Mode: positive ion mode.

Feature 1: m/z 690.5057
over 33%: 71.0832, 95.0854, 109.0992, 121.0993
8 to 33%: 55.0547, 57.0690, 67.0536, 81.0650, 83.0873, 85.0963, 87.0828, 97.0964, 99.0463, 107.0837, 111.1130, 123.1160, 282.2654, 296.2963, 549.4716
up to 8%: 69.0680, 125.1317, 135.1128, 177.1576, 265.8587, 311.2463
Likely formula C37H72NO8P ([M+H]+, ion C37H73NO8P+). Class: Glycerophospholipids. A better scan would help confirm this. Estimated probability 0.91. Eluted at 29.3 min.
Peaks:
55.0547: C4H7+
57.0690: C4H9+
67.0536: C5H7+
69.0680: C5H9+
95.0854: C7H11+
107.0837: C8H11+
109.0992: C8H13+
121.0993: C9H13+
123.1160: C9H15+
125.1317: C9H17+
296.2963: C19H38NO+

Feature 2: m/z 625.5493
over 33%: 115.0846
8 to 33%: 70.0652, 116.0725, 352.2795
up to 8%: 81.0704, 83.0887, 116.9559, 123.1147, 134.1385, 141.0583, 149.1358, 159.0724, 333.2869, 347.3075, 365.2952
Likely formula C37H72N2O5 ([M+H]+, ion C37H73N2O5+). Estimated probability 0.96. Eluted at 29.3 min.
Peaks:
70.0652: C4H8N+
115.0846: C5H11N2O+
Possible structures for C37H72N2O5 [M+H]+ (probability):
CCCCCCCCCCCCCCCC(=O)OC(CCCCCCCCCCCCC)CC(=O)NC(CCCN)C(=O)O: 0.20
CCCCCCCCCCCCCCCC(=O)OC(CCCCCCCC)CCCCCCC(=O)NC(CCCN)C(=O)O: 0.05
none of these: 0.75

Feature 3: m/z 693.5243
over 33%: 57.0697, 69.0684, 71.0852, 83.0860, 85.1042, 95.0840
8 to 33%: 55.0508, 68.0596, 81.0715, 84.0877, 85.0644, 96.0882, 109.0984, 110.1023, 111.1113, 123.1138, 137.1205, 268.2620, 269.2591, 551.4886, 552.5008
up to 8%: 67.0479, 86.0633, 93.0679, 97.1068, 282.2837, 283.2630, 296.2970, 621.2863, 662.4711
Likely the lipid PE 32:0 (C37H74NO8P, [M+H]+). The selected precursor is its M+1 isotope peak. Estimated probability 0.85. Eluted at 29.3 min.

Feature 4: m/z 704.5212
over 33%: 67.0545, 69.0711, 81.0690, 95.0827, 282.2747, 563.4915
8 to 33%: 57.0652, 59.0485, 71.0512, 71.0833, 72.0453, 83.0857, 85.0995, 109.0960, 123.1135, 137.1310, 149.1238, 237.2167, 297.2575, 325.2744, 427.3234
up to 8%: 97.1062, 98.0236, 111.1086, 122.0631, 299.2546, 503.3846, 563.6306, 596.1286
Ion formula C38H75NO8P+; adduct and structure open. Estimated probability 0.90. Eluted at 29.4 min.
Peaks:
59.0485: C3H7O+
67.0545: C5H7+
69.0711: C5H9+
72.0453: C3H6NO+
81.0690: C6H9+
83.0857: C6H11+
85.0995: C6H13+
98.0236: C4H4NO2+
137.1310: C10H17+
297.2575: C22H33+
325.2744: C20H37O3+
503.3846: C28H56O5P+

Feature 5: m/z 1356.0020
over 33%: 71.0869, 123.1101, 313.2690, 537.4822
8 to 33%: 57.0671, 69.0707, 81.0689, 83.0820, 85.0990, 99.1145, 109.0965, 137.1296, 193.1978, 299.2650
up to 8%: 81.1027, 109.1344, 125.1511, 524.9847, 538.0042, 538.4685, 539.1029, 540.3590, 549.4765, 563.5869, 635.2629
Ion formula C72H145N2O16P2+; adduct and structure open. Another ion of the same compound would help confirm this. Some main peaks are unassigned, so the spectrum may be mixed. Eluted at 29.4 min.

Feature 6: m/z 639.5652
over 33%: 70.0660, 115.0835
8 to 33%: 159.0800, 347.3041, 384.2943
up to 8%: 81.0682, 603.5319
Ion formula C38H75N2O5+; adduct and structure open. Eluted at 29.4 min.

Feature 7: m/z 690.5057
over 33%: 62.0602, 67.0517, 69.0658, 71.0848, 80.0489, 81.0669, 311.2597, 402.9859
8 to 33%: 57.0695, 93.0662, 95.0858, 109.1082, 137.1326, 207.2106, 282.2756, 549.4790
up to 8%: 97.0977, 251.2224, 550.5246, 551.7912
Best ion formula, uncertain: C37H73NO8P+. Estimated probability 0.79. Eluted at 29.5 min.
Peaks:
57.0695: C4H9+
71.0848: C5H11+
95.0858: C7H11+
137.1326: C10H17+
207.2106: C15H27+
282.2756: C18H36NO+
311.2597: C19H35O3+

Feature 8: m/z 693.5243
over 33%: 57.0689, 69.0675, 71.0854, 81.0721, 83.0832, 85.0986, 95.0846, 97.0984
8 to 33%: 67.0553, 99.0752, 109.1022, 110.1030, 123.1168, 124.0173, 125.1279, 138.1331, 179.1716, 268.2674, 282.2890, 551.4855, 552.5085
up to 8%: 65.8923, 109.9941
Best ion formula, uncertain: C37H75NO8P+. The selected precursor is its M+1 isotope peak. Eluted at 29.5 min.

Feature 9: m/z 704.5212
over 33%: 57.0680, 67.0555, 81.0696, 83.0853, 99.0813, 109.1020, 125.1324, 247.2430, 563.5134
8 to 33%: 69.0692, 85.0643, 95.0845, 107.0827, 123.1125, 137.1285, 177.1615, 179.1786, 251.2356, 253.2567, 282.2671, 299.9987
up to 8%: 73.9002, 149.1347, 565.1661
Best ion formula, uncertain: C38H75NO8P+. Estimated probability 0.74. Eluted at 29.6 min.
Peaks:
57.0680: C4H9+
67.0555: C5H7+
69.0692: C5H9+
81.0696: C6H9+
83.0853: C6H11+
85.0643: C5H9O+
95.0845: C7H11+
99.0813: C6H11O+
109.1020: C8H13+
125.1324: C9H17+
177.1615: C13H21+
179.1786: C13H23+
247.2430: C18H31+
251.2356: C17H31O+
563.5134: C33H72O4P+

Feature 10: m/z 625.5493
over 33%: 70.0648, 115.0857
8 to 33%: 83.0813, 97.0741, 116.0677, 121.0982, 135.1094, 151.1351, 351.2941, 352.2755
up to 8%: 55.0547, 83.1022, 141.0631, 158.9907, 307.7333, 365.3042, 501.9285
Likely formula C37H72N2O5 ([M+H]+, ion C37H73N2O5+). Class: Carboxylic acids and derivatives. Estimated probability 0.95. Eluted at 29.7 min.
Peaks:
70.0648: C4H8N+
97.0741: C5H9N2+
115.0857: C5H11N2O+
121.0982: C4H13N2O2+
Possible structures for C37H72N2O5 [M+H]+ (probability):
Ornithine-containing lipid, CC(C)CCCCCCCCCCCC(=O)OC(CCCCCCCCCCCC(C)C)CC(=O)NC(CCCN)C(=O)O: 0.13
5-amino-2-(9-decanoyloxydocosanoylamino)pentanoic acid, CCCCCCCCCCCCCC(CCCCCCCC(=O)NC(CCCN)C(=O)O)OC(=O)CCCCCCCCC: 0.03
CCCCCCCCCCCCCCCC(=O)OC(CCCCCCCC)CCCCCCC(=O)NC(CCCN)C(=O)O: 0.03
none of these: 0.81

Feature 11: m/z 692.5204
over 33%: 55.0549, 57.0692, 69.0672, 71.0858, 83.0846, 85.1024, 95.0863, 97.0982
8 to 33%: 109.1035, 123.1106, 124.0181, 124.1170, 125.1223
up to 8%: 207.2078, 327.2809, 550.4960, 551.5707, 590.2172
Best ion formula, uncertain: C37H75NO8P+. Class: Glycerophospholipids. A better scan would help confirm this. Estimated probability 0.87. Eluted at 29.7 min.
Peaks:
55.0549: C4H7+
57.0692: C4H9+
71.0858: C5H11+
83.0846: C6H11+
85.1024: C6H13+
95.0863: C7H11+
550.4960: C31H69NO4P+

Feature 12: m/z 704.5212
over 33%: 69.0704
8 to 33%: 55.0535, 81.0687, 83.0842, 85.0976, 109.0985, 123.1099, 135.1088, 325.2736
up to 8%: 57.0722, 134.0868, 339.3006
Best ion formula, uncertain: C38H75NO8P+. Estimated probability 0.88. Eluted at 29.8 min.
Peaks:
55.0535: C4H7+
69.0704: C5H9+
81.0687: C6H9+
83.0842: C6H11+
325.2736: C20H37O3+
339.3006: C25H39+

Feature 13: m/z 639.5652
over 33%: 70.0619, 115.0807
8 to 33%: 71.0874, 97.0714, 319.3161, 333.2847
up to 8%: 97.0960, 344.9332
Best ion formula, uncertain: C38H75N2O5+. A better scan would help confirm this. Some main peaks are unassigned, so the spectrum may be mixed. Eluted at 29.8 min.

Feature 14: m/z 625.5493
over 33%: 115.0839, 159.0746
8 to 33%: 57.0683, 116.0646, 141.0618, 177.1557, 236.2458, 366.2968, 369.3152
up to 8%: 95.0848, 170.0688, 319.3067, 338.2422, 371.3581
Ion formula C37H73N2O5+; adduct and structure open. A better scan would help confirm this. Eluted at 29.9 min.

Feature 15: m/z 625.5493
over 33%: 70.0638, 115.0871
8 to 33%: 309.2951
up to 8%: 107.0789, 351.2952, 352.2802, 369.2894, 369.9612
Likely formula C37H72N2O5 ([M+H]+, ion C37H73N2O5+). Estimated probability 0.95. Eluted at 29.9 min.
Peaks:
70.0638: C4H8N+
115.0871: C5H11N2O+
352.2802: C21H38NO3+
Possible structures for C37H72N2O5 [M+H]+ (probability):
CCCCCCCCCCCCCCCC(=O)OC(CCCCCCCCCCCCC)CC(=O)NC(CCCN)C(=O)O: 0.16
CCCCCCCCCCCCCCCC(=O)OC(CCCCCCCC)CCCCCCC(=O)NC(CCCN)C(=O)O: 0.12
none of these: 0.72

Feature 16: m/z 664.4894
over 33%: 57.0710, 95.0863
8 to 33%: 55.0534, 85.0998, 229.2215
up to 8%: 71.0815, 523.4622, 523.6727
Best ion formula, uncertain: C35H71NO8P+. Estimated probability 0.69. Eluted at 30.1 min.
Peaks:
55.0534: C4H7+
57.0710: C4H9+
85.0998: C6H13+
95.0863: C7H11+

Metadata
Organism: Streptomyces sp.
MS platform: 6530A Q-TOF LC/MS
Latitude and longitude as deposited: 26.59 N, 102.03 W
Title: Mexican Actinobacterial Isolates
Keywords: Streptomyces, Nocardia, Natural products
MassIVE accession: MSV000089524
